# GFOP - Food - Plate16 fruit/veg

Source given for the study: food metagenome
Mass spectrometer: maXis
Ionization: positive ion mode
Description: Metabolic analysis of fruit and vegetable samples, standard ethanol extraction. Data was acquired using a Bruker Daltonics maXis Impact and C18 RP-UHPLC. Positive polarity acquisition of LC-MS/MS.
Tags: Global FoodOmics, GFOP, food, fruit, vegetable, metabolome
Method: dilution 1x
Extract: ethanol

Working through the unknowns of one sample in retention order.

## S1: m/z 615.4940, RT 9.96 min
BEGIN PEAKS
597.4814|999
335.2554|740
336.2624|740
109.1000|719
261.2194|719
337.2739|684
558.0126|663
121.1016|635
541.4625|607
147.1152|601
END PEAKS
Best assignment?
Tentative composition C39H65O5+. The selected precursor is its M+2 isotope peak.

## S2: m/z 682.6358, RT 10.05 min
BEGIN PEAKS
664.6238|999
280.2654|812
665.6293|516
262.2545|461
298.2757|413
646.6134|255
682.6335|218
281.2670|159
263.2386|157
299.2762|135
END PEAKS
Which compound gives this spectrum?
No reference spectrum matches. No confident formula. Losses from the precursor: H2O to 664.6238, 2 H2O to 646.6134.

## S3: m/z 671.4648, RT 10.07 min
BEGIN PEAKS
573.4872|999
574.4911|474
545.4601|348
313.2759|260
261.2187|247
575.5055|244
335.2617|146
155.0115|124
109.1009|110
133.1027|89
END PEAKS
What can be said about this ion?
Tentative composition C37H68O8P+. This spectrum alone may not be enough to confirm it.

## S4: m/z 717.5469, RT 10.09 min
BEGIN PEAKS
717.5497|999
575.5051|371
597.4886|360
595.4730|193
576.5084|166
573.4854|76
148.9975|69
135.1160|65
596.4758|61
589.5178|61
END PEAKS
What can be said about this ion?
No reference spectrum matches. No confident formula.

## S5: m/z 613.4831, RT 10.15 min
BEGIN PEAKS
613.4833|999 precursor
335.2598|345
261.2220|162 C18H29O+
595.4717|142 C39H63O4+
259.2079|124
596.4758|96
336.2626|90
161.1320|88 C12H17+
337.2733|88 C21H37O3+
133.1007|87 C10H13+
END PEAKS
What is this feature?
Composition C39H65O5+; not identified further.

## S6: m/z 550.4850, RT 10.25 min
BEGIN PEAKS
260.2378|999 C18H30N+
278.2487|228 C18H32NO+
261.2409|212
248.2371|197 C17H30N+
231.2129|82
279.2508|65
532.4713|57 C34H62NO3+
131.0840|43
119.0852|39
243.2099|33
END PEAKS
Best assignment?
Ion C34H64NO4+, likely [M+H]+ of C34H63NO4; structure open. Class: Fatty Acyls.

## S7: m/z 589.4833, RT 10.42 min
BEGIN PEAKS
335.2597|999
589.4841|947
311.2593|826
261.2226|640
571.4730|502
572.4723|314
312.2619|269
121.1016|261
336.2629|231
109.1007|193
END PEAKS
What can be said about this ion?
Composition C37H65O5+; not identified further. A better scan would help confirm this.

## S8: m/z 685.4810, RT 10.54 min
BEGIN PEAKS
559.4724|999 C36H63O4+
560.4759|485
299.2593|137
183.0427|115
135.1169|86 C10H15+
561.4824|84
261.2223|83 C18H29O+
121.1003|80 C9H13+
335.2586|68 C21H35O3+
225.2190|59
END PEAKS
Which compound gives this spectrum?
Tentatively CCC=CCC=CCC=CCCCCCCCC(=O)OC(COC(=O)CCCCCCCCCCCCCC)COP(=O)(O)OCC or a related isomer (C38H69O8P, [M+H]+). Class: Glycerophospholipids.
Ranked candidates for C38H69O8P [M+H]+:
  CCC=CCC=CCC=CCCCCCCCC(=O)OC(COC(=O)CCCCCCCCCCCCCC)COP(=O)(O)OCC (51%)
  something else (49%)

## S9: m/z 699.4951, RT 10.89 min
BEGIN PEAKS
573.4888|999 C37H65O4+
574.4913|490
575.5003|304
313.2743|136 C19H37O3+
183.0413|98 C5H12O5P+
576.5080|98
239.2376|84 C16H31O+
261.2223|84
577.5165|76 C37H69O4+
335.2592|61 C21H35O3+
END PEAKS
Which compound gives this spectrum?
Tentatively CCC=CCC=CCC=CCCCCCCCC(=O)OC(COC(=O)CCCCCCCCCCCCCCC)COP(=O)(O)OCC or a related isomer (C39H71O8P, [M+H]+). Class: Glycerophospholipids.
Ranked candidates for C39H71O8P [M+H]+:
  CCC=CCC=CCC=CCCCCCCCC(=O)OC(COC(=O)CCCCCCCCCCCCCCC)COP(=O)(O)OCC (68%)
  CCC=CCC=CCC=CCCCCCCCC(=O)OCC(COP(=O)(O)OCC)OC(=O)CCCCCCCCCCCCCCC (in silico) (4%)
  something else (28%)

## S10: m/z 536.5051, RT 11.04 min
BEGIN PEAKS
262.2530|999 C18H32N+
263.2575|213
280.2635|184 C18H34NO+
250.2535|77 C17H32N+
256.2637|51 C16H34NO+
281.2669|47
518.4928|46 C34H64NO2+
END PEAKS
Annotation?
Tentatively the lipid Cer 34:2;O2 (C34H65NO3, [M+H]+).

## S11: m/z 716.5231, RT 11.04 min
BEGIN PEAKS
573.4886|999 C37H65O4+
148.9974|608
595.4704|602 C32H68O7P+
574.4923|339
575.4998|130
465.2385|63
167.0082|60
239.2377|60 C16H31O+
596.4745|52
183.0427|45
END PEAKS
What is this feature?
Tentative composition C39H75NO8P+.
Ranked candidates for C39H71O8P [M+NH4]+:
  CCC=CCC=CCC=CCCCCCCCC(=O)OC(COC(=O)CCCCCCCCCCCCCCC)COP(=O)(O)OCC (30%)
  something else (70%)

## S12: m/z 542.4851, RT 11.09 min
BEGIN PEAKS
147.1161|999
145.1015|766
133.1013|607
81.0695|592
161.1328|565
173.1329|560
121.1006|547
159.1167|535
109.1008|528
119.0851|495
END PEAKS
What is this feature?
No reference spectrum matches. No confident formula. Low-mass fragments fit 173.1329 C13H17+, 161.1328 C12H17+, 159.1167 C12H15+, 147.1161 C11H15+, 145.1015 C11H13+, 133.1013 C10H13+, 121.1006 C9H13+, 119.0851 C9H11+, 109.1008 C8H13+, 81.0695 C6H9+.

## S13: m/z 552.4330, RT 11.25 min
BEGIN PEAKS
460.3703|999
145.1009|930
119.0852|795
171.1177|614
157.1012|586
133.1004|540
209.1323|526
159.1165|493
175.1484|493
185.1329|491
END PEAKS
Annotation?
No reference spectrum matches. No confident formula. Low-mass fragments fit 159.1165 C12H15+, 157.1012 C12H13+, 145.1009 C11H13+, 119.0852 C9H11+.

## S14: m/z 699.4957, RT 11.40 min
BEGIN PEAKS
573.4882|999 C37H65O4+
574.4913|420
313.2753|134
575.4991|98
239.2373|85 C16H31O+
261.2222|85 C18H29O+
183.0420|81 C5H12O5P+
335.2614|79
317.2488|46
135.1160|41 C10H15+
END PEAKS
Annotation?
Tentatively CCC=CCC=CCC=CCCCCCCCC(=O)OC(COC(=O)CCCCCCCCCCCCCCC)COP(=O)(O)OCC or a related isomer (C39H71O8P, [M+H]+). Class: Glycerophospholipids.
Ranked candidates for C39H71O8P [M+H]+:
  CCC=CCC=CCC=CCCCCCCCC(=O)OC(COC(=O)CCCCCCCCCCCCCCC)COP(=O)(O)OCC (68%)
  CCC=CCC=CCC=CCCCCCCCC(=O)OCC(COP(=O)(O)OCC)OC(=O)CCCCCCCCCCCCCCC (in silico) (4%)
  something else (28%)

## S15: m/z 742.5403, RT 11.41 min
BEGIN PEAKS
599.5040|999 C39H67O4+
148.9973|859
621.4877|667 C37H68NO4P+•
573.4861|420 C37H65O4+
600.5078|417
465.2375|208
574.4917|179
301.2125|155
467.2545|144
487.2216|140
END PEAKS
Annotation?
Tentative composition C41H77NO8P+. Another ion of the same compound would help confirm this.

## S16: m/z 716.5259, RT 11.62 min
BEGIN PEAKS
573.4894|999 C37H65O4+
148.9981|731
595.4711|585 C32H68O7P+
574.4923|332
465.2424|125
167.0086|82
239.2386|78
596.4756|61
575.4975|60
443.2524|48
END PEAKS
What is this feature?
Tentative composition C39H75NO8P+.
Ranked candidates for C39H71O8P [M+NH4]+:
  CCC=CCC=CCC=CCCCCCCCC(=O)OC(COC(=O)CCCCCCCCCCCCCCC)COP(=O)(O)OCC (30%)
  something else (70%)

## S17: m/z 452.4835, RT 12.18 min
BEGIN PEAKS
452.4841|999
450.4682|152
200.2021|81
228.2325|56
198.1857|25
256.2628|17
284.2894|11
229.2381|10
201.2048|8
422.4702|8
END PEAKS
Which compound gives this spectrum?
Ion C30H62NO+, likely [M+H]+ of C30H61NO; structure open.

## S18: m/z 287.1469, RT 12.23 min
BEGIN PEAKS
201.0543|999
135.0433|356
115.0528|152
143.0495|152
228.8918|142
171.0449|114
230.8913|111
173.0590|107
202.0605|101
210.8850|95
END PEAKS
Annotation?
Tentative composition C17H20NO3+. The selected precursor is its M+1 isotope peak.

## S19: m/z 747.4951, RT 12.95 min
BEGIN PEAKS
744.4645|999
148.9981|899 C2H7NaO4P+
747.4941|850 precursor
745.4732|674
621.4866|532
622.4918|244
599.5017|217
745.1749|163
167.0078|114 C2H9NaO5P+
467.2526|112 C23H41NaO6P+
END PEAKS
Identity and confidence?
Composition C41H73NaO8P+; not identified further. Class: Glycerophospholipids.

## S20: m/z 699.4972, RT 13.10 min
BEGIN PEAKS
573.4877|999 C37H65O4+
574.4922|420
575.5007|243 C37H67O4+
313.2744|152 C19H37O3+
183.0415|84 C5H12O5P+
261.2247|78
335.2609|70
239.2381|57
576.4969|57
365.1058|54
END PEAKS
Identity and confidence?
Tentatively CCC=CCC=CCC=CCCCCCCCC(=O)OC(COC(=O)CCCCCCCCCCCCCCC)COP(=O)(O)OCC or a related isomer (C39H71O8P, [M+H]+).
Ranked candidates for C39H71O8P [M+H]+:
  CCC=CCC=CCC=CCCCCCCCC(=O)OC(COC(=O)CCCCCCCCCCCCCCC)COP(=O)(O)OCC (67%)
  CCC=CCC=CCC=CCCCCCCCC(=O)OCC(COP(=O)(O)OCC)OC(=O)CCCCCCCCCCCCCCC (in silico) (4%)
  something else (29%)
